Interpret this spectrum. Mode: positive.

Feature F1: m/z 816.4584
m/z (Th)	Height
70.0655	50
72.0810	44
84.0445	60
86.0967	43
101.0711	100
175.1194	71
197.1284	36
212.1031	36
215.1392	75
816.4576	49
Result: Ion C34H62N11O12+, likely [2M+NH4]+ of C17H29N5O6; structure open. This ion alone may not settle the call. RT 27 s.
Annotated peaks: 70.0655: C4H8N+ | 72.0810: C4H10N+ | 84.0445: C4H6NO+ | 86.0967: C5H12N+ | 101.0711: C4H9N2O+ | 175.1194: C6H15N4O2+ | 197.1284: C10H17N2O2+ | 212.1031: C9H14N3O3+ | 215.1392: C10H19N2O3+ | 816.4576: C34H62N11O12+ precursor

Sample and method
Sample origin: Mus musculus
Acquired on: Q Exactive
Sample metadata: method: reverse phase C18, positive ESI, Q Exactive; extract: methanol-water (1:1)
Data set: ABX 3D Mouse Plates 1-16
